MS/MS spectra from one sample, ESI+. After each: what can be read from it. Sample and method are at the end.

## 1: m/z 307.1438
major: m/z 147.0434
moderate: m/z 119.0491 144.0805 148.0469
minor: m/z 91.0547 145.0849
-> [M+H]+ of C19H18N2O2; best candidate, uncertain: O=C(C=Cc1ccc(O)cc1)NCCc1c[nH]c2ccccc12. Likely class: Indoles and derivatives. Retention 4.6 min.
Structure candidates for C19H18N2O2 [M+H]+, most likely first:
- O=C(C=Cc1ccc(O)cc1)NCCc1c[nH]c2ccccc12 (0.57)
- O=C(C=Cc1ccc(O)cc1)NCCc1cc2ccccc2[nH]1 (0.03)
- something else (0.40)
Peak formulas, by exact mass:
- 119.0491 C8H7O+
- 144.0805 C10H10N+
- 147.0434 C9H7O2+

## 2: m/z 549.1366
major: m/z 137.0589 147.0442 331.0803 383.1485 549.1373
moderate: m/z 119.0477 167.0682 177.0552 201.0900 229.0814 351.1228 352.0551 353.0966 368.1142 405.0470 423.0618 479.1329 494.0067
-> Tentative formulas, best first: C16H31N4O13P2+ (97% of fragment height). Retention 4.5 min.

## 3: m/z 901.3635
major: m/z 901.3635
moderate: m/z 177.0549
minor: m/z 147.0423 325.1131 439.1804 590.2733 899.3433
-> Ion formula probably C48H54N4NaO12+. Another ion of the same compound would help confirm this. Retention 4.4 min.
Peak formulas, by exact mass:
- 177.0549 C10H9O3+
- 901.3635 C48H54N4NaO12+ (precursor)

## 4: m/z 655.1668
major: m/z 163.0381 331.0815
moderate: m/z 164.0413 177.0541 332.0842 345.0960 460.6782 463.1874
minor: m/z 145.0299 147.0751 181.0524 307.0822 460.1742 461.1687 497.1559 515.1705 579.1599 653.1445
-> C32H31O15+; most likely C32H30O15 as [M+H]+. No structure assigned. Likely class: Flavonoids. Retention 4.0 min.
Structure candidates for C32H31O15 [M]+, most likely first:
- Malvidin 3-(6''-p-caffeyglucoside), COc1cc(-c2[o+]c3cc(O)cc(O)c3cc2OC2OC(COC(=O)C=Cc3ccc(O)c(O)c3)C(O)C(O)C2O)cc(OC)c1O (0.12)
- something else (0.88)
Peak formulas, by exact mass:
- 163.0381 C9H7O3+
- 177.0541 C10H9O3+
- 331.0815 C17H15O7+
- 345.0960 C18H17O7+
- 515.1705 C30H27O8+

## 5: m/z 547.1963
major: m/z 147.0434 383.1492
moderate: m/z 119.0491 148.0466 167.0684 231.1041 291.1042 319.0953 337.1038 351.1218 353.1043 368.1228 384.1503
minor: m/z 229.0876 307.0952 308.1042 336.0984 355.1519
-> C31H31O9+; most likely C31H30O9 as [M+H]+. No structure assigned. Retention 4.9 min.
Peak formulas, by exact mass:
- 119.0491 C8H7O+
- 147.0434 C9H7O2+
- 319.0953 C20H15O4+
- 337.1038 C20H17O5+
- 351.1218 C21H19O5+
- 353.1043 C20H17O6+
- 383.1492 C22H23O6+

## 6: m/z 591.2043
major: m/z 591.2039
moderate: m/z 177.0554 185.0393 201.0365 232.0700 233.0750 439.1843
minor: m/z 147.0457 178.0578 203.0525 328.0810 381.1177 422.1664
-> Ion formula probably C27H36NaO13+. This spectrum alone may not be enough to confirm it. Retention 3.2 min.
Structure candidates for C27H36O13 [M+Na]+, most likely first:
- Guaiacylglycerol beta-sinapyl ether 7-O-glucoside, COc1cc(C(OC2OC(CO)C(O)C(O)C2O)C(CO)Oc2c(OC)cc(C=CCO)cc2OC)ccc1O (0.34)
- COc1cc(C=CCO)ccc1OC(CO)C(OC1OC(CO)C(O)C(O)C1O)c1cc(OC)c(O)c(OC)c1 (0.04)
- something else (0.62)
Peak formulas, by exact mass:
- 177.0554 C10H9O3+
- 201.0365 C6H10NaO6+
- 203.0525 C6H12NaO6+
- 591.2039 C27H36NaO13+ (precursor)

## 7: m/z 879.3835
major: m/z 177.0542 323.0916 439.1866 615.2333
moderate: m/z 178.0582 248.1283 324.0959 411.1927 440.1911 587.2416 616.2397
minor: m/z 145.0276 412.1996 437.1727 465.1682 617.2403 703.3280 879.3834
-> C48H55N4O12+; most likely C48H54N4O12 as [M+H]+. No structure assigned. Retention 4.4 min.
Peak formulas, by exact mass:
- 145.0276 C9H5O2+
- 177.0542 C10H9O3+
- 248.1283 C14H18NO3+
- 412.1996 C26H26N3O2+
- 879.3834 C48H55N4O12+ (precursor)

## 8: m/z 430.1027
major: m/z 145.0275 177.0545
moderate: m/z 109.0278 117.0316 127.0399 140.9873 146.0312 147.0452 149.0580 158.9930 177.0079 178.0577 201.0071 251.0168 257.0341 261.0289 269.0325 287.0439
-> No annotation. Retention 4.6 min.

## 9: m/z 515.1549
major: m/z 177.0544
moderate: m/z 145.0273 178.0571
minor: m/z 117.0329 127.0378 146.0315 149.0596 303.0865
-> C26H27O11+; most likely C26H26O11 as [M+H]+. No structure assigned. Likely class: Cinnamic acids and derivatives. Retention 4.6 min.
Structure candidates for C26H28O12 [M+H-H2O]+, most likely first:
- COc1cc(C=CC(=O)OC2C(O)C(O)C(O)C(OC(=O)C=Cc3ccc(O)c(OC)c3)C2O)ccc1O (0.09)
- COc1cc(C=CC(=O)OC2C(O)C(O)C(OC(=O)C=Cc3ccc(O)c(OC)c3)C(O)C2O)ccc1O (0.06)
- something else (0.85)
Peak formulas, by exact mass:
- 145.0273 C9H5O2+
- 177.0544 C10H9O3+

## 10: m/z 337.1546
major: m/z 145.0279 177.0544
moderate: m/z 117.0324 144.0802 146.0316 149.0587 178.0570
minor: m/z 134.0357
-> Likely COc1cc(C=CC(=O)NCCc2c[nH]c3ccccc23)ccc1O (C20H20N2O3, [M+H]+). Retention 4.7 min.
Structure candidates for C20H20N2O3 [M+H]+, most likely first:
- COc1cc(C=CC(=O)NCCc2c[nH]c3ccccc23)ccc1O (0.75)
- something else (0.25)
Peak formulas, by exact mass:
- 117.0324 C8H5O+
- 144.0802 C10H10N+ (piece *CCc1c[nH]c2ccccc12)
- 145.0279 C9H5O2+
- 149.0587 C9H9O2+ (piece *C=Cc1ccc(O)c(OC)c1)
- 177.0544 C10H9O3+ feruloyl acylium

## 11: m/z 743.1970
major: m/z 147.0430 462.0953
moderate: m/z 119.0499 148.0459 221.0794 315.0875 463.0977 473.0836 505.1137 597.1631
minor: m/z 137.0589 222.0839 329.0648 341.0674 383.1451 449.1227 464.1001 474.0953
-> Ion formula probably C39H35O15+. Retention 5.3 min.
Peak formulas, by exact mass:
- 119.0499 C8H7O+
- 147.0430 C9H7O2+
- 221.0794 C12H13O4+
- 315.0875 C17H15O6+
- 473.0836 C26H17O9+
- 597.1631 C30H29O13+

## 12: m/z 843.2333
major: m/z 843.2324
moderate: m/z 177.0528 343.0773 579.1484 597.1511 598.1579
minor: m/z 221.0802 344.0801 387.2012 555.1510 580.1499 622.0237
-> Tentatively COc1cc(C=CC(=O)OCC2OC(COC(C)=O)(OC3OC(COC(C)=O)C(O)C(O)C3OC(C)=O)C(OC(=O)C=Cc3ccc(O)c(OC)c3)C2O)ccc1O or a related isomer (C38H44O20, [M+Na]+). Likely class: Carboxylic acids and derivatives. Retention 4.8 min.
Structure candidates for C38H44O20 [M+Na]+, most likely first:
- COc1cc(C=CC(=O)OCC2OC(COC(C)=O)(OC3OC(COC(C)=O)C(O)C(O)C3OC(C)=O)C(OC(=O)C=Cc3ccc(O)c(OC)c3)C2O)ccc1O (0.08)
- COc1cc(C=CC(=O)OCC2OC(CO)(OC3OC(COC(C)=O)C(O)C(O)C3OC(C)=O)C(OC(=O)C=Cc3ccc(O)c(OC)c3)C2OC(C)=O)ccc1O (in silico) (0.06)
- COc1cc(C=CC(=O)OCC2OC(CO)(OC3OC(COC(C)=O)C(O)C(OC(C)=O)C3O)C(OC(=O)C=Cc3ccc(O)c(OC)c3)C2OC(C)=O)ccc1O (in silico) (0.03)
- something else (0.83)
Peak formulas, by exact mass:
- 221.0802 C12H13O4+
- 843.2324 C38H44NaO20+ (precursor)

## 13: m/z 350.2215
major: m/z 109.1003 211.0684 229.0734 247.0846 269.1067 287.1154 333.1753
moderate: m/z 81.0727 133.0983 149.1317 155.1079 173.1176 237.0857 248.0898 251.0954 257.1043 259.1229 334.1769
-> Unknown. Retention 4.7 min.

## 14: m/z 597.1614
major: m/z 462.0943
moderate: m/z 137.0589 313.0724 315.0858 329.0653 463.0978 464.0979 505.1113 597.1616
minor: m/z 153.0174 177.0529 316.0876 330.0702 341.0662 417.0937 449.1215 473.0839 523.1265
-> Ion formula probably C30H29O13+. Retention 4.7 min.
Peak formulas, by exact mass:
- 137.0589 C8H9O2+
- 313.0724 C17H13O6+
- 315.0858 C17H15O6+
- 329.0653 C17H13O7+
- 341.0662 C18H13O7+
- 449.1215 C25H21O8+
- 505.1113 C27H21O10+
- 597.1616 C30H29O13+ (precursor)

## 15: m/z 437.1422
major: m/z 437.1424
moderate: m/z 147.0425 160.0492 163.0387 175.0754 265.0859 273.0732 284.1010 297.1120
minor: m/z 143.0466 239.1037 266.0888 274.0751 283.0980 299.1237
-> Tentative formulas, best first: C19H26NaO10+ (94% of fragment height). Retention 3.2 min.

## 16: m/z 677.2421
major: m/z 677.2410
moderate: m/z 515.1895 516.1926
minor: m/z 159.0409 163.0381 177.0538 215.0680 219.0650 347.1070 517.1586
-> Ion formula probably C31H42NaO15+. Retention 3.0 min.
Peak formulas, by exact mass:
- 159.0409 C8H8NaO2+
- 163.0381 C9H7O3+
- 177.0538 C10H9O3+
- 219.0650 C12H11O4+
- 517.1586 C22H29O14+
- 677.2410 C31H42NaO15+ (precursor)

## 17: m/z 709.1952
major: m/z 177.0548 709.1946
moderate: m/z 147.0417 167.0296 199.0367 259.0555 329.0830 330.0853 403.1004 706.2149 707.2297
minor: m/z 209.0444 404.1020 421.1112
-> Tentatively COc1cc(C=CC(=O)OCC2OC(COC(C)=O)(OC3OC(COC(C)=O)C(OC(C)=O)C(O)C3OC(C)=O)C(O)C2O)ccc1O or a related isomer (C30H38O18, [M+Na]+). Likely class: Carboxylic acids and derivatives. Retention 4.1 min.
Structure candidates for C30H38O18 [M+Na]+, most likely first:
- COc1cc(C=CC(=O)OC2C(O)C(CO)OC2(COC(C)=O)OC2OC(COC(C)=O)C(O)C(OC(C)=O)C2OC(C)=O)ccc1O (0.19)
- COc1cc(C=CC(=O)OCC2OC(COC(C)=O)(OC3OC(COC(C)=O)C(OC(C)=O)C(O)C3OC(C)=O)C(O)C2O)ccc1O (0.17)
- something else (0.64)
Peak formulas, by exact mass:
- 147.0417 C7H8NaO2+
- 177.0548 C10H9O3+
- 199.0367 C10H8NaO3+
- 209.0444 C10H9O5+
- 709.1946 C30H38NaO18+ (precursor)

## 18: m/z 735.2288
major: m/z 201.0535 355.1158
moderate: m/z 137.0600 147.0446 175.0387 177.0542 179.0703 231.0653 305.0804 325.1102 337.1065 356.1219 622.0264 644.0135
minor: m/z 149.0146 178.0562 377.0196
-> Ion formula probably C38H39O15+. Retention 4.8 min.
Peak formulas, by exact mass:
- 137.0600 C8H9O2+
- 147.0446 C9H7O2+
- 175.0387 C10H7O3+
- 177.0542 C10H9O3+
- 179.0703 C10H11O3+
- 201.0535 C12H9O3+
- 231.0653 C13H11O4+
- 305.0804 C19H13O4+
- 325.1102 C12H21O10+
- 337.1065 C20H17O5+
- 355.1158 C20H19O6+

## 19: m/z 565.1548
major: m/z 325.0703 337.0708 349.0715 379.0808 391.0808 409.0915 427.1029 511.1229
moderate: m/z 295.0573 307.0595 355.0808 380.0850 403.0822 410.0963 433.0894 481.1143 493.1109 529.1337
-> Composition C26H29O14+; not identified further. Likely class: Flavonoids. Retention 3.0 min.
Peak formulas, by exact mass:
- 295.0573 C17H11O5+
- 307.0595 C18H11O5+
- 325.0703 C18H13O6+
- 337.0708 C19H13O6+
- 355.0808 C19H15O7+
- 403.0822 C23H15O7+
- 427.1029 C22H19O9+
- 433.0894 C24H17O8+
- 481.1143 C25H21O10+
- 493.1109 C26H21O10+
- 511.1229 C26H23O11+
- 529.1337 C26H25O12+

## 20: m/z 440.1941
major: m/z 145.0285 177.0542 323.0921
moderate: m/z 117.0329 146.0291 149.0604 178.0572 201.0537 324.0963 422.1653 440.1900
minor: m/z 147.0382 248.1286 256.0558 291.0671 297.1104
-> Reads as metal adduct ion. Retention 4.4 min.

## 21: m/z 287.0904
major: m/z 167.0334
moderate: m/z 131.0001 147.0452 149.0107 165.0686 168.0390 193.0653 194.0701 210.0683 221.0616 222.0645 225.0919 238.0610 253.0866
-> Tentatively COc1cc(O)cc2c1C(=O)CC(c1ccc(O)cc1)O2 or a related isomer (C16H14O5, [M+H]+). Likely class: Flavonoids. Retention 3.6 min.
Structure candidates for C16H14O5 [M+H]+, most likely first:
- Sakuranetin, COc1cc(O)c2c(c1)OC(c1ccc(O)cc1)CC2=O (0.27)
- Helichrysetin, COc1cc(O)cc(O)c1C(=O)C=Cc1ccc(O)cc1 (0.10)
- COc1cc(O)cc2c1C(=O)CC(c1ccc(O)cc1)O2 (0.09)
- Poriol, Cc1c(O)cc2c(c1O)C(=O)CC(c1ccc(O)cc1)O2 (0.04)
- Dihydroechioidinin, COc1cc(O)c2c(c1)OC(c1ccccc1O)CC2=O (0.04)
- something else (0.46)
Peak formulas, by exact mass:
- 147.0452 C9H7O2+
- 165.0686 C13H9+
- 167.0334 C8H7O4+
- 193.0653 C14H9O+
- 225.0919 C15H13O2+

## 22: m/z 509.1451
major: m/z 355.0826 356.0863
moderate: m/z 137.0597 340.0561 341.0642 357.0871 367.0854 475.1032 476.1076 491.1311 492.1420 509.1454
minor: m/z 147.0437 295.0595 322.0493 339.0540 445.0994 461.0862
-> C27H25O10+; most likely C27H24O10 as [M+H]+. No structure assigned. Retention 4.3 min.
Structure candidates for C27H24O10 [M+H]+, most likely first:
- COc1cc(C2c3c(cc(OC)c(O)c3OC)-c3oc4cc(O)cc(O)c4c(=O)c3C2CO)ccc1O (0.14)
- something else (0.86)
Peak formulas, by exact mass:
- 137.0597 C8H9O2+
- 147.0437 C9H7O2+
- 295.0595 C17H11O5+
- 341.0642 C18H13O7+
- 355.0826 C19H15O7+
- 461.0862 C25H17O9+
- 475.1032 C26H19O9+
- 491.1311 C27H23O9+
- 509.1454 C27H25O10+ (precursor)

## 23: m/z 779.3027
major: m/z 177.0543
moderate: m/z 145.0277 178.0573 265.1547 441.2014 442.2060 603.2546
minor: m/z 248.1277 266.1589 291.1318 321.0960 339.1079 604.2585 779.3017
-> C40H47N2O14+; most likely C40H46N2O14 as [M+H]+. No structure assigned. Likely class: Cinnamic acids and derivatives. Retention 4.2 min.
Peak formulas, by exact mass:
- 145.0277 C9H5O2+
- 177.0543 C10H9O3+
- 265.1547 C14H21N2O3+
- 779.3017 C40H47N2O14+ (precursor)

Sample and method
Organism or sample type: Mus musculus
Acquired on: maXis
Study design: Untargeted LC-MS/MS metabolomics of mouse samples in a study of e-cigarette vapor exposure.
Method: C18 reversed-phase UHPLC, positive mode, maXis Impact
Extract: methanol
Study: SEED - - E-cig
